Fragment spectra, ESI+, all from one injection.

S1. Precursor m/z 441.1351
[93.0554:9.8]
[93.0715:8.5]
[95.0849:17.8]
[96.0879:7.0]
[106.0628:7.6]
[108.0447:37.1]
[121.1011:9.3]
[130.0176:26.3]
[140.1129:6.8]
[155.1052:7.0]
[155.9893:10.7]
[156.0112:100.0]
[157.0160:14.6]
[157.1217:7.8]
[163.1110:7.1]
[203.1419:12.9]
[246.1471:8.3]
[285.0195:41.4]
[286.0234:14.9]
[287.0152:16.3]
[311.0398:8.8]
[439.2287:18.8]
Fragments with one fitting formula: 121.1011 C9H13+, 108.0447 C6H6NO+, 95.0849 C7H11+, 93.0554 C3H9O3+. Elutes at 274 s.

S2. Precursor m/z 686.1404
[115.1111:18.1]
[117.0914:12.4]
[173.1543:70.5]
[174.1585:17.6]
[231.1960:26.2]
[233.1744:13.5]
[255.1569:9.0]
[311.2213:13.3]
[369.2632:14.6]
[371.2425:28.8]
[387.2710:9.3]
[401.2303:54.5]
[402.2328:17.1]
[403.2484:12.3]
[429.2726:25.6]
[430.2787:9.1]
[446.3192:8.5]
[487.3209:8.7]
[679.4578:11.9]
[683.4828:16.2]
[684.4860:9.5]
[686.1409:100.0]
Fragments with one fitting formula: 173.1543 C10H21O2+, 117.0914 C6H13O2+. Elutes at 542 s.

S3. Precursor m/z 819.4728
[157.0906:7.3]
[161.0792:6.7]
[178.0143:6.7]
[179.1107:6.9]
[215.1530:7.3]
[227.1264:9.3]
[231.1673:6.7]
[239.1159:8.1]
[283.0307:6.7]
[321.0905:7.3]
[321.1479:23.7]
[399.1797:6.7]
[421.1560:6.7]
[421.2330:100.0]
[422.2331:23.9]
[423.2449:19.9]
[433.3137:10.5]
[479.2764:7.1] "C21H45NaO8P+"
[508.6844:9.1]
[631.3516:6.9]
[737.5037:7.1]
[819.4728:16.8] "precursor"
Tentatively Tri(butoxyethyl)phosphate, CCCCOCCOP(=O)(OCCOCCCC)OCCOCCCC (C18H39O7P, [2M+Na]+). This ion alone may not settle the call. Elutes at 364 s.

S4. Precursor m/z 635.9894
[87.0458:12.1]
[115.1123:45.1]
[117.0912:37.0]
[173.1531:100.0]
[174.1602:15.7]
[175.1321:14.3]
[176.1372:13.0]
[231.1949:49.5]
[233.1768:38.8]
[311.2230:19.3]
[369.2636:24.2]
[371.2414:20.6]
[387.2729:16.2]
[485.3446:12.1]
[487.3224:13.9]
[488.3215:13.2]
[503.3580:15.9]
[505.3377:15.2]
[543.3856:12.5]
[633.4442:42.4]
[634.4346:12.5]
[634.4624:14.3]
Fragments with one fitting formula: 174.1602 C8H20N3O+, 115.1123 C7H15O+. Elutes at 518 s.

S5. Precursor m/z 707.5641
[119.0837:10.2]
[126.0533:25.0] "C4H9NNaO2+"
[157.0134:8.4] "C6H5O5+"
[165.0924:8.2]
[209.1520:11.7] "C11H22NaO2+"
[221.1179:11.2] "C13H17O3+"
[240.2330:36.0] "C15H30NO+"
[262.2131:21.4]
[263.2220:8.9]
[283.1650:8.7] "C14H23N2O4+"
[307.2763:19.6] "C19H35N2O+"
[365.2773:100.0]
[366.2783:15.3]
[382.2135:9.2]
[389.2456:8.4]
[406.2110:8.4]
[507.2845:8.7]
[519.2537:9.7]
[614.0560:8.4]
[633.2971:8.7]
[705.3835:15.8]
[705.4339:12.8]
The ion is C38H76N4NaO6+. This scan alone may not settle the call. Elutes at 284 s.

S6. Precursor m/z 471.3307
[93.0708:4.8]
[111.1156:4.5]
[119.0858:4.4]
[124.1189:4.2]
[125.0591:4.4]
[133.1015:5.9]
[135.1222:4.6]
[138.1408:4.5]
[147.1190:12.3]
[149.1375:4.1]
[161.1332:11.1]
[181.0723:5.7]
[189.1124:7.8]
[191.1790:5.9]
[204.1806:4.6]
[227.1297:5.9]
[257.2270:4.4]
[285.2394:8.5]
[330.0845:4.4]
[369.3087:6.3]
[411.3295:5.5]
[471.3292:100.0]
Fragments with one fitting formula: 161.1332 C12H17+, 133.1015 C10H13+, 119.0858 C9H11+, 93.0708 C7H9+. Elutes at 431 s.

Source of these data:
Species: Homo sapiens
MS platform: maXis
Run details: extract: methanol 100%; method: reverse phase C18, ESI positive, maXis Impact HD; time: lab visit; treatment: immunosuppressant therapy after organ transplant; clinical group: transplant recipients, chronic illness; material: hand skin swab; side: Right
Study: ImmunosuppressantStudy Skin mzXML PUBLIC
